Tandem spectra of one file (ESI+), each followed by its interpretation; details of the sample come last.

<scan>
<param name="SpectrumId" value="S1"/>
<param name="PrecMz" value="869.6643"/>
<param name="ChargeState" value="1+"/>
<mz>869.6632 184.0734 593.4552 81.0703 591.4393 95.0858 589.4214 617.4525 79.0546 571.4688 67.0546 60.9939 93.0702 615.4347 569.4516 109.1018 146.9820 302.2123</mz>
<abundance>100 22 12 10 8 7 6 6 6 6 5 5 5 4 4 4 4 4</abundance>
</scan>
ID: By mass alone: 109.1018 C8H13+, 95.0858 C7H11+, 93.0702 C7H9+, 81.0703 C6H9+, 79.0546 C6H7+, 67.0546 C5H7+. No confident formula. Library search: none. RT = 769 s

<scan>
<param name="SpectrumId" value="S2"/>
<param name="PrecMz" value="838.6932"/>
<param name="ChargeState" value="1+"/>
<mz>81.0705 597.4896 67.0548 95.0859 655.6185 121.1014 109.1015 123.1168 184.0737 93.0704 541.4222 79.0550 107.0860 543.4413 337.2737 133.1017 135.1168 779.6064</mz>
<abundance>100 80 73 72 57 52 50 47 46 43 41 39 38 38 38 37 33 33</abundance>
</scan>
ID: By mass alone: 135.1168 C10H15+, 133.1017 C10H13+, 123.1168 C9H15+, 121.1014 C9H13+, 109.1015 C8H13+, 107.0860 C8H11+, 95.0859 C7H11+, 93.0704 C7H9+, 81.0705 C6H9+, 79.0550 C6H7+, 67.0548 C5H7+. No confident formula. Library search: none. RT = 765 s

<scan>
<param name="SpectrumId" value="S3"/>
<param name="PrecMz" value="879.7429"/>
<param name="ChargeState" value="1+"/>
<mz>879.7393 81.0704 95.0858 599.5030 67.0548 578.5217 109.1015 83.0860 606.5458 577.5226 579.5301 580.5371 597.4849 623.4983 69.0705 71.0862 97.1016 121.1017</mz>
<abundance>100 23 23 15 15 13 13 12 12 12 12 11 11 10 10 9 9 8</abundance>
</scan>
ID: Ion C55H100NaO6+, likely [M+Na]+ of C55H100O6; structure open. Likely class: Glycerolipids. A better scan would help confirm this. Confidence 0.75. RT = 969 s.
Annotated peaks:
67.0548: C5H7+
69.0705: C5H9+
71.0862: C5H11+
81.0704: C6H9+
83.0860: C6H11+
95.0858: C7H11+
97.1016: C7H13+
109.1015: C8H13+
121.1017: C9H13+
577.5226: C37H69O4+
597.4849: C37H66NaO4+
879.7393: C55H100NaO6+ (precursor)

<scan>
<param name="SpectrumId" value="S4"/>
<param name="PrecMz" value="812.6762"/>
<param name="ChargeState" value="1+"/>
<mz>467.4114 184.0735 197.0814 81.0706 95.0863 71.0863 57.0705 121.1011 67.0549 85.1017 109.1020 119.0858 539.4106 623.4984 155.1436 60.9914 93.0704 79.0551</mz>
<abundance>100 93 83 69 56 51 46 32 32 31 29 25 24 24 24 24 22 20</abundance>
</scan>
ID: By mass alone: 155.1436 C10H19O+, 121.1011 C9H13+, 119.0858 C9H11+, 109.1020 C8H13+, 95.0863 C7H11+, 93.0704 C7H9+, 85.1017 C6H13+, 81.0706 C6H9+, 79.0551 C6H7+, 71.0863 C5H11+, 67.0549 C5H7+, 57.0705 C4H9+. No confident formula. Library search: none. RT = 779 s

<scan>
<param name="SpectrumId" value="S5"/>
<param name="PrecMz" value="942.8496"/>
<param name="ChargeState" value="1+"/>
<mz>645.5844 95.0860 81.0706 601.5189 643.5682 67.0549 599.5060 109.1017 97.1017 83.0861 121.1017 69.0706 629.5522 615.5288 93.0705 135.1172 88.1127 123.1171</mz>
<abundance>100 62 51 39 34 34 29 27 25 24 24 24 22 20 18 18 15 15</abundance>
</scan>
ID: Tentative composition C60H112NO6+. Confidence 0.81. RT = 893 s.
Annotated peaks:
67.0549: C5H7+
69.0706: C5H9+
81.0706: C6H9+
83.0861: C6H11+
93.0705: C7H9+
95.0860: C7H11+
97.1017: C7H13+
109.1017: C8H13+
121.1017: C9H13+
123.1171: C9H15+
135.1172: C10H15+
599.5060: C39H67O4+
601.5189: C39H69O4+
629.5522: C41H73O4+
643.5682: C42H75O4+
645.5844: C42H77O4+

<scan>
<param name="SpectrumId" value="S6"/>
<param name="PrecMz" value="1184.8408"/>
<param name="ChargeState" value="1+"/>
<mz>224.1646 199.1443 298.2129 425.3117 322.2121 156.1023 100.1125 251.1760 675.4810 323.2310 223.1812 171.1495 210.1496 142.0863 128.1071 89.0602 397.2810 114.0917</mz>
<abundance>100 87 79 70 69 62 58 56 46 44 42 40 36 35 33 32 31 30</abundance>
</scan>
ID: [M+H]+ of C62H109N11O11; a weak lead is CC=CCC(C)C=C1C(=O)NC(CC)C(=O)N(C)CC(=O)N(C)C(CC(C)C)C(=O)NC(C(C)C)C(=O)N(C)C(CC(C)C)C(=O)NC(C)C(=O)NC(C)C(=O)N(C)C(CC(C)C)C(=O)N(C)C(CC(C)C)C(=O)N(C)C(C(C)C)C(=O)N1C or something close to it. Confidence 0.52. RT = 989 s.
Annotated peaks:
100.1125: C6H14N+
114.0917: C6H12NO+
128.1071: C7H14NO+
142.0863: C7H12NO2+
156.1023: C8H14NO2+
171.1495: C9H19N2O+
199.1443: C10H19N2O2+
210.1496: C12H20NO2+
223.1812: C13H23N2O+
224.1646: C13H22NO2+
251.1760: C14H23N2O2+
298.2129: C15H28N3O3+
322.2121: C13H24N9O+
Candidates, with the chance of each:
CC=CCC(C)C=C1C(=O)NC(CC)C(=O)N(C)CC(=O)N(C)C(CC(C)C)C(=O)NC(C(C)C)C(=O)N(C)C(CC(C)C)C(=O)NC(C)C(=O)NC(C)C(=O)N(C)C(CC(C)C)C(=O)N(C)C(CC(C)C)C(=O)N(C)C(C(C)C)C(=O)N1C as [M+H]+ 0.21
CC=CCC(C)C1CC(C)C2C(=O)N(C)C1C(=O)NC(CC)C(=O)N(C)CC(=O)N(C)C(CC(C)C)C(=O)NC(C(C)C)C(=O)N(C)C(CC(C)C)C(=O)NC(C)C(=O)NC(C)C(=O)N(C)C(CC(C)C)C(=O)N(C)C(CC(C)C)C(=O)N2C as [M+H]+ 0.05
Isocyclosporin A, CC=CCC(C)C1OC(=O)C(C(C)C)N(C)C(=O)C(CC(C)C)N(C)C(=O)C(CC(C)C)N(C)C(=O)C(C)NC(=O)C(C)NC(=O)C(CC(C)C)N(C)C(=O)C(C(C)C)NC(=O)C(CC(C)C)N(C)C(=O)CN(C)C(=O)C(CC)NC(=O)C1NC as [M+H-H2O]+ 0.03
none of these 0.71

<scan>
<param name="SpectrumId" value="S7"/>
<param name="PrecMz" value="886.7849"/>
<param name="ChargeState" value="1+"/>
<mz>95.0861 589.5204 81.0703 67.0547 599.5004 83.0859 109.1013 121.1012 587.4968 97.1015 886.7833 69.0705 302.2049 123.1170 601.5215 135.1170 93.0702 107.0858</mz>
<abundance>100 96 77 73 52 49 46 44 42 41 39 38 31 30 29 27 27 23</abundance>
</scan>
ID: Tentative composition C56H104NO6+. RT = 861 s.
Annotated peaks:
67.0547: C5H7+
69.0705: C5H9+
81.0703: C6H9+
83.0859: C6H11+
93.0702: C7H9+
95.0861: C7H11+
97.1015: C7H13+
107.0858: C8H11+
109.1013: C8H13+
121.1012: C9H13+
123.1170: C9H15+
135.1170: C10H15+
302.2049: C23H26+•
589.5204: C38H69O4+
601.5215: C39H69O4+
886.7833: C56H104NO6+ (precursor)

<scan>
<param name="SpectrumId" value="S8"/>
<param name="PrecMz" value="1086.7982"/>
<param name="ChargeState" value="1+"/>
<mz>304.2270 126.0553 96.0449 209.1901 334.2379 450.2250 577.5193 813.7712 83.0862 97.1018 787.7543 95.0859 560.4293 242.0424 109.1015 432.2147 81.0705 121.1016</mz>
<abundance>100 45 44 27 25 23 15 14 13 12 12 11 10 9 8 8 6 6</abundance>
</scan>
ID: By mass alone: 126.0553 C6H8NO2+, 121.1016 C9H13+, 109.1015 C8H13+, 97.1018 C7H13+, 96.0449 C5H6NO+, 95.0859 C7H11+, 83.0862 C6H11+, 81.0705 C6H9+. No confident formula. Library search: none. RT = 1043 s

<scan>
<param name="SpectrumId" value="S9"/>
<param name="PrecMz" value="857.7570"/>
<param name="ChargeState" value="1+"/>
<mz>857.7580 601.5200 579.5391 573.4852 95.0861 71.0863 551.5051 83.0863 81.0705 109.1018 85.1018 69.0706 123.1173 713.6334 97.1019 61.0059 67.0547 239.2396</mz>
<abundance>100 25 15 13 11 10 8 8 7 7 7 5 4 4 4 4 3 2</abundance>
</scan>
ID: Tentative composition C53H102NaO6+. RT = 905 s.
Annotated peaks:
67.0547: C5H7+
69.0706: C5H9+
71.0863: C5H11+
81.0705: C6H9+
83.0863: C6H11+
85.1018: C6H13+
95.0861: C7H11+
97.1019: C7H13+
109.1018: C8H13+
123.1173: C9H15+
573.4852: C35H66NaO4+
579.5391: C37H71O4+
601.5200: C37H70NaO4+
857.7580: C53H102NaO6+ (precursor)

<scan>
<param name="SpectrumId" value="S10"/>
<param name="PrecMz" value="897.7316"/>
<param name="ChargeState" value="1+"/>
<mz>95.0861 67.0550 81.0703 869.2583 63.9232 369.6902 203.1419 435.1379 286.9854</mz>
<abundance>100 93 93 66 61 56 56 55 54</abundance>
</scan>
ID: Tentative composition C55H102KO6+. Another ion of the same compound would help confirm this. RT = 883 s

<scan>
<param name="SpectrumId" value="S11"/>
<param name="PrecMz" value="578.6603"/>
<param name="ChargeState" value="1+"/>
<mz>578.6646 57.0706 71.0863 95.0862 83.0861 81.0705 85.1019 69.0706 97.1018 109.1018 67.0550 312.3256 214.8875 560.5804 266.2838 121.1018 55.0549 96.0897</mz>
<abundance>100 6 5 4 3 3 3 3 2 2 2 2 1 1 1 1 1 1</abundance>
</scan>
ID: Tentative composition C40H84N+. The call may need more than this one scan. Confidence 0.54. RT = 722 s.
Annotated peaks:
55.0549: C4H7+
57.0706: C4H9+
69.0706: C5H9+
71.0863: C5H11+
83.0861: C6H11+
85.1019: C6H13+
97.1018: C7H13+
578.6646: C40H84N+ (precursor)

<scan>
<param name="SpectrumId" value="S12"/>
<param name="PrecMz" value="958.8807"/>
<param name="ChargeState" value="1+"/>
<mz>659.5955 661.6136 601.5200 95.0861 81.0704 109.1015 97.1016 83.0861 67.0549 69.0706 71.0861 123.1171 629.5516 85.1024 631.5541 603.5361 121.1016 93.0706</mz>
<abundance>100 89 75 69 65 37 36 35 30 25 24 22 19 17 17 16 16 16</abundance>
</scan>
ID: The ion is C61H116NO6+. Likely class: Glycerolipids. Confidence 1.00. RT = 924 s.
Annotated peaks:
67.0549: C5H7+
69.0706: C5H9+
71.0861: C5H11+
81.0704: C6H9+
83.0861: C6H11+
85.1024: C6H13+
93.0706: C7H9+
95.0861: C7H11+
97.1016: C7H13+
109.1015: C8H13+
121.1016: C9H13+
123.1171: C9H15+
601.5200: C39H69O4+
603.5361: C39H71O4+
629.5516: C41H73O4+
631.5541: C40H73NO4+•
661.6136: C43H81O4+

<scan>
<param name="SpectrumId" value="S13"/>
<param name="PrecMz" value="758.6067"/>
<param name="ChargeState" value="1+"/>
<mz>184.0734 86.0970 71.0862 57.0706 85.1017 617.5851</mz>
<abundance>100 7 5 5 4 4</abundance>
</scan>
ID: Tentative composition C43H85NO7P+. The call may need more than this one scan. Confidence 0.82. The spectrum may be mixed. RT = 712 s.
Annotated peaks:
57.0706: C4H9+
71.0862: C5H11+
85.1017: C6H13+
86.0970: C5H12N+
184.0734: C5H15NO4P+

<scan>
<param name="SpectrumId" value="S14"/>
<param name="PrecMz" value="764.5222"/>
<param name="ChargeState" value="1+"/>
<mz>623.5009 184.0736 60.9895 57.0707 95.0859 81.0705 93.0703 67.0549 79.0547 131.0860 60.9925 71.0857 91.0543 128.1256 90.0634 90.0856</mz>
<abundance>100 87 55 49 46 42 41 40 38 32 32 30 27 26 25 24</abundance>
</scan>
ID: The ion is C43H75NO8P+. Likely class: Glycerophospholipids. Confidence 0.99. RT = 1095 s.
Annotated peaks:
57.0707: C4H9+
60.9925: CHO3+
67.0549: C5H7+
71.0857: C5H11+
79.0547: C6H7+
81.0705: C6H9+
91.0543: C7H7+
93.0703: C7H9+
95.0859: C7H11+
131.0860: C10H11+
184.0736: C5H15NO4P+

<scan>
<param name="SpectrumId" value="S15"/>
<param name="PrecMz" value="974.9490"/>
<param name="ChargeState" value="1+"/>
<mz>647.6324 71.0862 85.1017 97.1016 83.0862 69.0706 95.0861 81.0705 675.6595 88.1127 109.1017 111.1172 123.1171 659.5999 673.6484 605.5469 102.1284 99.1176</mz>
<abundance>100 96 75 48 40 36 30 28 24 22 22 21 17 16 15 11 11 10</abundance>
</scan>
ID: The ion is C63H124NO5+. Likely class: Glycerolipids. Confidence 0.95. RT = 992 s.
Annotated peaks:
69.0706: C5H9+
71.0862: C5H11+
81.0705: C6H9+
83.0862: C6H11+
85.1017: C6H13+
95.0861: C7H11+
97.1016: C7H13+
99.1176: C7H15+
109.1017: C8H13+
111.1172: C8H15+
123.1171: C9H15+

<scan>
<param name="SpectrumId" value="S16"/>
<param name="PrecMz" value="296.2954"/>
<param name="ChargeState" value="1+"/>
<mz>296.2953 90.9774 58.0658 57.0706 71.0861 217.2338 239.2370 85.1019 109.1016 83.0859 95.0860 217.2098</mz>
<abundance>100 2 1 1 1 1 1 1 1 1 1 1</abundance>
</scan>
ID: Tentative composition C19H38NO+. Confidence 0.85. RT = 1030 s.
Annotated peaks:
57.0706: C4H9+
58.0658: C3H8N+
71.0861: C5H11+
83.0859: C6H11+
85.1019: C6H13+
95.0860: C7H11+
109.1016: C8H13+ (C11H25NO lost)
239.2370: C16H31O+ (C3H7N lost)
296.2953: C19H38NO+ (precursor)
Candidates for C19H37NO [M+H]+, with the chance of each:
N-ethenyl-N-methylhexadecanamide, C=CN(C)C(=O)CCCCCCCCCCCCCCC 0.09
N-cyclopropylhexadecanamide, CCCCCCCCCCCCCCCC(=O)NC1CC1 0.04
none of these 0.87

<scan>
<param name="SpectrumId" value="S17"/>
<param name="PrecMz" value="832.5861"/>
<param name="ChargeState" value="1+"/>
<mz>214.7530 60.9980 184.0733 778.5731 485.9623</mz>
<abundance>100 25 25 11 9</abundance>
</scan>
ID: The ion is C46H84NNaO8P+. Another ion of the same compound would help confirm this. Some main peaks are unassigned, so the spectrum may be mixed. The spectrum may be mixed. RT = 1096 s

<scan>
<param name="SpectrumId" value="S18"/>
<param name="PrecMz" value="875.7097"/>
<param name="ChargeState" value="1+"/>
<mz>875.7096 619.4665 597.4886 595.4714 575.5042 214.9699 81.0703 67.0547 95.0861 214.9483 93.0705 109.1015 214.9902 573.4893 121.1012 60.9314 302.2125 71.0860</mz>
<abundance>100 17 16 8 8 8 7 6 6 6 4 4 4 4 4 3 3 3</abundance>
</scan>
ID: The ion is C55H96NaO6+. Likely class: Glycerolipids. A better scan would help confirm this. Confidence 0.96. RT = 833 s.
Annotated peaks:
67.0547: C5H7+
71.0860: C5H11+
81.0703: C6H9+
93.0705: C7H9+
95.0861: C7H11+
109.1015: C8H13+
121.1012: C9H13+
595.4714: C37H64NaO4+
875.7096: C55H96NaO6+ (precursor)

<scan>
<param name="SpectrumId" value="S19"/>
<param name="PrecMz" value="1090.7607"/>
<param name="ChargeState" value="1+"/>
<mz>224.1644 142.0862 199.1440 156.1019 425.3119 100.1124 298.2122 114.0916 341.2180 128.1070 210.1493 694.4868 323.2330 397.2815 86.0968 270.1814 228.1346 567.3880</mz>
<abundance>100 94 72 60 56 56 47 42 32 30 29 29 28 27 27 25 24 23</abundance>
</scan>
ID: Ion C55H100N11O11+, likely [M+H]+ of C55H99N11O11; structure open. Confidence 0.78. RT = 1123 s.
Annotated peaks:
86.0968: C5H12N+
100.1124: C6H14N+
114.0916: C6H12NO+
128.1070: C7H14NO+
142.0862: C7H12NO2+
156.1019: C8H14NO2+
199.1440: C10H19N2O2+
210.1493: C12H20NO2+
228.1346: C10H18N3O3+
270.1814: C13H24N3O3+
Candidates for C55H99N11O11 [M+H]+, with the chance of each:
CCC1NC(=O)CN(C)C(=O)C(C(C)C)N(C)C(=O)C(CC(C)C)N(C)C(=O)C(CC(C)C)N(C)C(=O)C(C)NC(=O)C(C)NC(=O)C(CC(C)C)N(C)C(=O)C(C(C)C)NC(=O)C(CC(C)C)N(C)C(=O)CN(C)C1=O 0.17
none of these 0.83

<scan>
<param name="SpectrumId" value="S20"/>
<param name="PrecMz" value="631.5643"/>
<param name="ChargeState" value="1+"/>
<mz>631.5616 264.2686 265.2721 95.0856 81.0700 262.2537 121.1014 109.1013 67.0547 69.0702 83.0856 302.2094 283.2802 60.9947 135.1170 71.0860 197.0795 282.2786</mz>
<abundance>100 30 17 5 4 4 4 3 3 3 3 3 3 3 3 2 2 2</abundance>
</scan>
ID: By mass alone: 135.1170 C10H15+, 121.1014 C9H13+, 109.1013 C8H13+, 95.0856 C7H11+, 83.0856 C6H11+, 81.0700 C6H9+, 71.0860 C5H11+, 69.0702 C5H9+, 67.0547 C5H7+. No confident formula. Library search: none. RT = 766 s

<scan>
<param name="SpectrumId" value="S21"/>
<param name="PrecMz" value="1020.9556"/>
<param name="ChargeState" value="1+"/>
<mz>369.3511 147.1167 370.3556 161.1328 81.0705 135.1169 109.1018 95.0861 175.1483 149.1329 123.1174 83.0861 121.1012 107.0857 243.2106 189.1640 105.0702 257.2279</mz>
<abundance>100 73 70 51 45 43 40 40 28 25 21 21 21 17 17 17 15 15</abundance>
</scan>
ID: By mass alone: 161.1328 C12H17+, 149.1329 C11H17+, 147.1167 C11H15+, 135.1169 C10H15+, 123.1174 C9H15+, 121.1012 C9H13+, 109.1018 C8H13+, 107.0857 C8H11+, 105.0702 C8H9+, 95.0861 C7H11+, 83.0861 C6H11+, 81.0705 C6H9+. No confident formula. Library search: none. RT = 898 s

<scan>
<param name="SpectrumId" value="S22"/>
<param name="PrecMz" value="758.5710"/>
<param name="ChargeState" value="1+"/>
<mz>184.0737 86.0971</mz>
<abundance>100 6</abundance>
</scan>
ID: Probably PC 34:2, C42H80NO8P, as [M+H]+. Confidence 0.89. RT = 1006 s.
Annotated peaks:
86.0971: C5H12N+
184.0737: C5H15NO4P+

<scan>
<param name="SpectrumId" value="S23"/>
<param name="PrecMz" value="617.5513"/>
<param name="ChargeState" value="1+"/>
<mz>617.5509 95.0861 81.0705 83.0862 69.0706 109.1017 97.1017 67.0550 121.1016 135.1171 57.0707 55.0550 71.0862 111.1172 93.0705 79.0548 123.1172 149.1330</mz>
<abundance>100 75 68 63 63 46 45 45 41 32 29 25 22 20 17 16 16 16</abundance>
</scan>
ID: Tentative composition C40H73O4+. RT = 891 s.
Annotated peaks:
55.0550: C4H7+
57.0707: C4H9+
67.0550: C5H7+
69.0706: C5H9+
71.0862: C5H11+
79.0548: C6H7+
81.0705: C6H9+
83.0862: C6H11+
93.0705: C7H9+
95.0861: C7H11+
97.1017: C7H13+
109.1017: C8H13+
111.1172: C8H15+
121.1016: C9H13+
123.1172: C9H15+
135.1171: C10H15+
149.1330: C11H17+
617.5509: C40H73O4+ (precursor)

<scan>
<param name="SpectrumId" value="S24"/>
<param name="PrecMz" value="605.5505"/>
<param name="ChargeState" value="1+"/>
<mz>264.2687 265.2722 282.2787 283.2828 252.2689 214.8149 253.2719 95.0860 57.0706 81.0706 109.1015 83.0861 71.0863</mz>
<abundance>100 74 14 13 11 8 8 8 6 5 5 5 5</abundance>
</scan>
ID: The ion is C39H73O4+. A better scan would help confirm this. Some main peaks are unassigned, so the spectrum may be mixed. The spectrum may be mixed. RT = 720 s

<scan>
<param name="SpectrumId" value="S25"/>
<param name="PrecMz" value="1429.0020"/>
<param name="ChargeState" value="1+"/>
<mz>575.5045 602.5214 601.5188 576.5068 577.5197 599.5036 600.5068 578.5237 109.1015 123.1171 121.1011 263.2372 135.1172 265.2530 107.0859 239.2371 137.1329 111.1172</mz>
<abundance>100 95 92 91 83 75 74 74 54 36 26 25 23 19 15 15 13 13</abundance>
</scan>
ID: The ion is C79H145O17P2+. What was isolated is the M+1 isotope of that ion. RT = 834 s

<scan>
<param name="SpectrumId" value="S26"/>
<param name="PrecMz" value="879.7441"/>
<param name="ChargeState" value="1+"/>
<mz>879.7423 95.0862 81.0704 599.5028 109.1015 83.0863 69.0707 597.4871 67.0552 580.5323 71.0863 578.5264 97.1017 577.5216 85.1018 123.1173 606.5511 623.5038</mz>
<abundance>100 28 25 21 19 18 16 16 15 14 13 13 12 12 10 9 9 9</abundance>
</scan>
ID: Ion C55H100NaO6+, likely [M+Na]+ of C55H100O6; structure open. Likely class: Glycerolipids. A better scan would help confirm this. Confidence 0.88. RT = 1006 s.
Annotated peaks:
67.0552: C5H7+
69.0707: C5H9+
71.0863: C5H11+
81.0704: C6H9+
83.0863: C6H11+
85.1018: C6H13+
95.0862: C7H11+
97.1017: C7H13+
109.1015: C8H13+
123.1173: C9H15+
577.5216: C37H69O4+
623.5038: C39H68NaO4+
879.7423: C55H100NaO6+ (precursor)

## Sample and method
Organism or sample type: Mus musculus
Acquired on: Thermo Q Exactive HF-X Orbitrap
Study design: Mice carrying the p53 K316P mutation, which shifts p53 toward the cytoplasm, show higher liver lipid levels. Liver lipidomics compared four wild type and four K316P mutant mice to probe the mechanism.
Method: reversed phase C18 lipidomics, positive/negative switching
Material: liver
Extract: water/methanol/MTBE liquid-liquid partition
Strain: C57BL/6J
Genotype: p53 K316P mutant
Dataset: p53 K316P mutation results in increased liver triglyceride levels and increased rates of de novo lipogenesis.
